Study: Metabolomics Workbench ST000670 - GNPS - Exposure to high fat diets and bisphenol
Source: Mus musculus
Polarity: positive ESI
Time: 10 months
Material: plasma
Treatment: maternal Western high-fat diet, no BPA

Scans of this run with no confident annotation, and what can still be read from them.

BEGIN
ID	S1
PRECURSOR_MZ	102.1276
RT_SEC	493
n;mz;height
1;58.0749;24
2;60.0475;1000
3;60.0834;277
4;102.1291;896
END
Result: Ion formula probably C6H16N+.

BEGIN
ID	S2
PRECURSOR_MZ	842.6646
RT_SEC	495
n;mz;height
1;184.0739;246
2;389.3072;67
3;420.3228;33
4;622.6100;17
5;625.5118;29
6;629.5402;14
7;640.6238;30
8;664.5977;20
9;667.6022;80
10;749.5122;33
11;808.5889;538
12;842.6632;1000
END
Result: Ion formula probably C48H93NO8P+.

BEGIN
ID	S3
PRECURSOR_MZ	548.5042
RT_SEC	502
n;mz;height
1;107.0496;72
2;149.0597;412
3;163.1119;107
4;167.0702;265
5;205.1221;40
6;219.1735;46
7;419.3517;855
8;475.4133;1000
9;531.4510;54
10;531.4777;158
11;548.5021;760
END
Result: Likely Irganox 1076, CCCCCCCCCCCCCCCCCCOC(=O)CCc1cc(C(C)(C)C)c(O)c(C(C)(C)C)c1 or a close isomer (C35H62O3, [M+NH4]+).
Ranked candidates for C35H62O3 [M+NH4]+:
- Irganox 1076, CCCCCCCCCCCCCCCCCCOC(=O)CCc1cc(C(C)(C)C)c(O)c(C(C)(C)C)c1 0.77
- octadecyl 3-(2,3-ditert-butyl-4-hydroxyphenyl)propanoate, CCCCCCCCCCCCCCCCCCOC(=O)CCc1ccc(O)c(C(C)(C)C)c1C(C)(C)C 0.03
- other 0.20
Fragment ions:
- 548.5021 = C35H66NO3+ precursor
- 531.4777 = C35H63O3+ (loss of NH3)
- 475.4133 = C31H55O3+ (loss of C4H11N)
- 419.3517 = C27H47O3+
- 219.1735 = C15H23O+
- 205.1221 = C13H17O2+
- 167.0702 = C9H11O3+
- 163.1119 = C11H15O+
- 149.0597 = C9H9O2+
- 107.0496 = C7H7O+

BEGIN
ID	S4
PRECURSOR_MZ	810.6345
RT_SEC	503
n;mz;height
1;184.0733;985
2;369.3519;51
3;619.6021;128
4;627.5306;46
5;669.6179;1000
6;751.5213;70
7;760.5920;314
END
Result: The ion is C47H89NO7P+. A better scan would help confirm this.
Fragment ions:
- 669.6179 = C45H81O3+
- 619.6021 = C41H79O3+
- 369.3519 = C27H45+

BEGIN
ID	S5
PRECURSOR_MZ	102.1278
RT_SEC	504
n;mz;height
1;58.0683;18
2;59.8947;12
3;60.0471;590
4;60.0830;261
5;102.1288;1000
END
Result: Ion formula probably C6H16N+.

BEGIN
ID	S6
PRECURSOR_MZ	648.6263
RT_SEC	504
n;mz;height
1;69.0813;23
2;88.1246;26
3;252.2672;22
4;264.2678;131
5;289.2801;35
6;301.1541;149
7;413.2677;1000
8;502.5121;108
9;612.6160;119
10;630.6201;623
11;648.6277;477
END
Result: Ion formula probably C42H82NO3+.

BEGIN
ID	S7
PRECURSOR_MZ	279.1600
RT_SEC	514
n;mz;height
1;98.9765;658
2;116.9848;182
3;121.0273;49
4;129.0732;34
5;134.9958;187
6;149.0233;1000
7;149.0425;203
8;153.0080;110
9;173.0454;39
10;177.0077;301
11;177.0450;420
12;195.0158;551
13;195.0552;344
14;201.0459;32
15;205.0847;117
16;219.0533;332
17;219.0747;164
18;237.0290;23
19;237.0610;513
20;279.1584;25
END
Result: Ion C16H23O4+, likely [M+H]+ of C16H22O4; structure open. Some main peaks are unassigned, so the spectrum may be mixed.

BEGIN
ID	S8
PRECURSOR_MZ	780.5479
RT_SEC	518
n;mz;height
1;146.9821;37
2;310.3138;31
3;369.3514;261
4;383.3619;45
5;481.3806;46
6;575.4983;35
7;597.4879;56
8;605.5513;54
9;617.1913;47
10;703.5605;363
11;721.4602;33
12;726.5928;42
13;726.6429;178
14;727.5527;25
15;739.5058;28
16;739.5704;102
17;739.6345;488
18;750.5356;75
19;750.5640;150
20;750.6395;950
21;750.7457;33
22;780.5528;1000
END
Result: Ion formula probably C44H79NO8P+. A better scan would help confirm this. Some main peaks are unassigned, so the spectrum may be mixed.

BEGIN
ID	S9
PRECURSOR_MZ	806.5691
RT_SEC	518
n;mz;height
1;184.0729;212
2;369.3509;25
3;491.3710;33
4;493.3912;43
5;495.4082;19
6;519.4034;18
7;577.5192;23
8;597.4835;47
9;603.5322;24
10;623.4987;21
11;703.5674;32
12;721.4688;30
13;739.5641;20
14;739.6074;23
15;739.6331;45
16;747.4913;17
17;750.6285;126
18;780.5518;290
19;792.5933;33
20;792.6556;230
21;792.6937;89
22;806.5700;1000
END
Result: Ion C46H81NO8P+, likely [M+H]+ of C46H80NO8P; structure open.
Fragment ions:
- 806.5700 = C46H81NO8P+ precursor
- 780.5518 = C44H79NO8P+ (loss of C2H2)
- 739.5641 = C43H80O7P+ (loss of C3HNO)
- 721.4688 = C40H68NO8P+•
- 603.5322 = C39H71O4+
- 577.5192 = C37H69O4+
- 519.4034 = C32H55O5+
- 493.3912 = C30H53O5+
- 491.3710 = C30H51O5+
- 369.3509 = C27H45+

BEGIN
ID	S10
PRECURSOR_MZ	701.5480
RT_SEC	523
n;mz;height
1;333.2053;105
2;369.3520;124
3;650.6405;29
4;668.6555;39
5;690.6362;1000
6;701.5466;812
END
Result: Ion formula probably C45H74NaO4+. Another ion of the same compound would help confirm this.

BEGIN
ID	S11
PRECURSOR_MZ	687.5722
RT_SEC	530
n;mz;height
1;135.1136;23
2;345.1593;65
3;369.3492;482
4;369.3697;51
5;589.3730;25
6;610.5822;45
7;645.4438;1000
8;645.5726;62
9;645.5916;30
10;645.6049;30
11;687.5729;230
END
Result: Ion formula probably C47H75O3+. A better scan would help confirm this. Some main peaks are unassigned, so the spectrum may be mixed.

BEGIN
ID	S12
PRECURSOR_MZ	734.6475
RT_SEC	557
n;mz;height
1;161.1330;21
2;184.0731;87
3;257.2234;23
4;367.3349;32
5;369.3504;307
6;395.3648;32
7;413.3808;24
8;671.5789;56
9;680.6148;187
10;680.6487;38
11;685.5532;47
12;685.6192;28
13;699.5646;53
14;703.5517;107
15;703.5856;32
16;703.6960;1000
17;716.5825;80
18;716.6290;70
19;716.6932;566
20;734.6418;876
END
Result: Ion formula probably C49H84NO3+. A better scan would help confirm this.

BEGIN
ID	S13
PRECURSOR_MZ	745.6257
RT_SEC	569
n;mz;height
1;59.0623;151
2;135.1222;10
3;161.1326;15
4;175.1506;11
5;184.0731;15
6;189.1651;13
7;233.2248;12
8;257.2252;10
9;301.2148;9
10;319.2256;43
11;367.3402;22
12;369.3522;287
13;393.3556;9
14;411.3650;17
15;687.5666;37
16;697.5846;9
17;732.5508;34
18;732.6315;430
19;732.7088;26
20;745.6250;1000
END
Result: Ion formula probably C42H86N2O6P+. A better scan would help confirm this.

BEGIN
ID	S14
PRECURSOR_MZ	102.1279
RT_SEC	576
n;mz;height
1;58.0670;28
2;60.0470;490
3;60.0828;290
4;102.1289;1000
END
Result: Ion formula probably C6H16N+.

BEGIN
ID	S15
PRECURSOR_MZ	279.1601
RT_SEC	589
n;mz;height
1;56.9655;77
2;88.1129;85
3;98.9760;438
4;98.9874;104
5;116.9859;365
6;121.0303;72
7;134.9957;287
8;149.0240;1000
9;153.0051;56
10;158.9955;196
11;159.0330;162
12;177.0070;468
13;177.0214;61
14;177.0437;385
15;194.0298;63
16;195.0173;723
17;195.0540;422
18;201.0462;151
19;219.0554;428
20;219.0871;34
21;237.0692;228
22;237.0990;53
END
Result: Ion C16H23O4+, likely [M+H]+ of C16H22O4; structure open. Some main peaks are unassigned, so the spectrum may be mixed.
